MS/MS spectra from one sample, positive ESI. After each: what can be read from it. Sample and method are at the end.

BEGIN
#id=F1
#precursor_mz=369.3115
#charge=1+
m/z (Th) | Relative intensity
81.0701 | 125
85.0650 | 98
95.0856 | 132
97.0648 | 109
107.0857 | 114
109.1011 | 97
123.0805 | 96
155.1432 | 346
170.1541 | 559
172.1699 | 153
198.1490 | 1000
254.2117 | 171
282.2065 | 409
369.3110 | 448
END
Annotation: Ranked ion formulas (unconfirmed): C21H41N2O3+ 0.77. Assuming C21H41N2O3+: main product ions: 282.2065 C16H28NO3+, 254.2117 C15H28NO2+, 198.1490 C11H20NO2+, 172.1699 C10H22NO+, 170.1541 C10H20NO+, 155.1432 C10H19O+, 123.0805 C8H11O+, 109.1011 C8H13+, 107.0857 C8H11+, 97.0648 C6H9O+, 95.0856 C7H11+, 85.0650 C5H9O+, 81.0701 C6H9+. RT 543 s.

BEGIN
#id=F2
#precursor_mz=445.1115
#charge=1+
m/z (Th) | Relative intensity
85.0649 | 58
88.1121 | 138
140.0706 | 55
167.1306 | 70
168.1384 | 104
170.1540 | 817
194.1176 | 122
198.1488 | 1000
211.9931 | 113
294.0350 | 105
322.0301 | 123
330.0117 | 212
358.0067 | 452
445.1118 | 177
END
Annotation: By mass alone: 170.1540 C10H20NO+, 168.1384 C10H18NO+, 140.0706 C7H10NO2+, 88.1121 C5H14N+, 85.0649 C5H9O+. RT 543 s.

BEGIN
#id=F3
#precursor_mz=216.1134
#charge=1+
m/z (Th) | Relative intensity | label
95.0492 | 179 | C6H7O+
105.0448 | 91 | C6H5N2+
170.1541 | 210 | 
171.1575 | 46 | 
184.0871 | 1000 | C11H10N3+
198.1489 | 200 | 
199.1524 | 87 | 
216.1136 | 44 | C12H14N3O+ precursor
END
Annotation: Best ion formula, uncertain: C12H14N3O+. Confidence 0.54. RT 567 s.

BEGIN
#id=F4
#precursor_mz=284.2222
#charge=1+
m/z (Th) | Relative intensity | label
88.1122 | 52 | C5H14N+
110.0602 | 83 | C6H8NO+
156.1748 | 93 | C10H22N+
170.1541 | 378 | C10H20NO+
198.1490 | 310 | C11H20NO2+
238.2167 | 350 | C15H28NO+
266.2117 | 1000 | C16H28NO2+
284.2212 | 335 | C16H30NO3+ precursor
END
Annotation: Likely 6-[cyclopentyl(3-methylbutyl)amino]-6-oxohexanoic acid, CC(C)CCN(C(=O)CCCCC(=O)O)C1CCCC1 (C16H29NO3, [M+H]+). Confidence 0.74. RT 571 s.
Chance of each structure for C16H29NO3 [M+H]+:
  6-[cyclopentyl(3-methylbutyl)amino]-6-oxohexanoic acid, CC(C)CCN(C(=O)CCCCC(=O)O)C1CCCC1: 0.74
  other: 0.26

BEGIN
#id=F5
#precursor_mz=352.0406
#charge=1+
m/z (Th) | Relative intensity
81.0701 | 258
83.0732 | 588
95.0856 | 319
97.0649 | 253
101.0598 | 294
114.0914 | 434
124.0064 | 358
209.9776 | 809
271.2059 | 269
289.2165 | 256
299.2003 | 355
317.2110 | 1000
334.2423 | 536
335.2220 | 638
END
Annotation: By mass alone: 114.0914 C6H12NO+, 101.0598 C5H9O2+, 97.0649 C6H9O+, 95.0856 C7H11+, 81.0701 C6H9+. RT 591 s.

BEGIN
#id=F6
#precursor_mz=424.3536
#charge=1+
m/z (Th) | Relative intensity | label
98.0965 | 1000 | C6H12N+
115.0755 | 52 | C6H11O2+
128.0707 | 58 | 
208.1334 | 179 | C12H18NO2+
225.1600 | 234 | C12H21N2O2+
END
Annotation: Best ion formula, uncertain: C24H46N3O3+. Confidence 0.59. RT 595 s.

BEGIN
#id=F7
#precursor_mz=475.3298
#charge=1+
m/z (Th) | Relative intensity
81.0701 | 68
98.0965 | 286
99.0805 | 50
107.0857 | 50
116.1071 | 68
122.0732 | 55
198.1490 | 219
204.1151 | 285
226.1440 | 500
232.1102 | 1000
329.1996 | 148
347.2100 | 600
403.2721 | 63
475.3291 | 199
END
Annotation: By mass alone: 116.1071 C6H14NO+, 98.0965 C6H12N+, 81.0701 C6H9+. RT 612 s.

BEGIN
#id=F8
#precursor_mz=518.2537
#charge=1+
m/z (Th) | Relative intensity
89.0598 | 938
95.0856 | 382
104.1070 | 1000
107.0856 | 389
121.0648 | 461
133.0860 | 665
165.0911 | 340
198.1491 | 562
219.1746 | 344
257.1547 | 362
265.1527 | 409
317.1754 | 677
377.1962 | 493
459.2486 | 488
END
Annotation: By mass alone: 165.0911 C10H13O2+, 133.0860 C6H13O3+, 121.0648 C8H9O+, 107.0856 C8H11+, 104.1070 C5H14NO+, 95.0856 C7H11+, 89.0598 C4H9O2+. Possible markers: 133.0860 (polyethylene glycol unit), 104.1070 (choline), 89.0598 (polyethylene glycol unit). RT 617 s.

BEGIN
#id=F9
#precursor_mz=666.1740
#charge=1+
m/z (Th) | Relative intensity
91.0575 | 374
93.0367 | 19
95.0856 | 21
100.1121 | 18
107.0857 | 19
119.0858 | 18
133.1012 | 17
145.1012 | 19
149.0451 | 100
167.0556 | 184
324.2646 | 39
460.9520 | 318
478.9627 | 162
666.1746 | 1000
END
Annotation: By mass alone: 145.1012 C11H13+, 107.0857 C8H11+, 95.0856 C7H11+. RT 620 s.

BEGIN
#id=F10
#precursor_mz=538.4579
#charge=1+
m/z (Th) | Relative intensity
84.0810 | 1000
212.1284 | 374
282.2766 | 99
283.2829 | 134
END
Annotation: Ranked ion formulas (unconfirmed): C31H60N3O4+ 0.29. By mass alone: 84.0810 C5H10N+. Possible markers: 84.0810 (lysine or pipecolate immonium). RT 673 s.

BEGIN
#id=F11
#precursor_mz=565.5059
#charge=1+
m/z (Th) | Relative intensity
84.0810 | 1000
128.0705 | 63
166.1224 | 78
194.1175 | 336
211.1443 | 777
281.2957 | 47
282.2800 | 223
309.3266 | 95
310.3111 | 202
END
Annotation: Ranked ion formulas (unconfirmed): C33H65N4O3+ 0.16. By mass alone: 166.1224 C10H16NO+, 84.0810 C5H10N+. Possible markers: 84.0810 (lysine or pipecolate immonium). RT 692 s.

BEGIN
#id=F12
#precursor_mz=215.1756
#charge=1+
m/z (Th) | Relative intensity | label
88.1122 | 75 | C5H14N+
100.0758 | 60 | C5H10NO+
128.0706 | 69 | 
170.1541 | 659 | C10H20NO+
173.0822 | 58 | 
174.0899 | 94 | 
192.0188 | 160 | 
198.1489 | 1000 | C11H20NO2+
END
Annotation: [M+H]+ of C11H22N2O2; a weak lead is N'-pentylhexanediamide, CCCCCNC(=O)CCCCC(N)=O or something close to it. Likely class: Fatty Acyls. Confidence 0.52. RT 783 s.
Chance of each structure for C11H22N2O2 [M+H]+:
  N'-pentylhexanediamide, CCCCCNC(=O)CCCCC(N)=O: 0.47
  N'-(3-methylbutyl)hexanediamide, CC(C)CCNC(=O)CCCCC(N)=O: 0.09
  other: 0.44

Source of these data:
Source given for the study: environmental samples
Acquired on: Q Exactive
Study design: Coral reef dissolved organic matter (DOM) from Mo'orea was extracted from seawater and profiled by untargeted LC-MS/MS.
Setting: coral reef, Mo'orea
Method: Q Exactive LC-MS/MS, PPL extract
Material: seawater DOM (PPL extract)
Dataset: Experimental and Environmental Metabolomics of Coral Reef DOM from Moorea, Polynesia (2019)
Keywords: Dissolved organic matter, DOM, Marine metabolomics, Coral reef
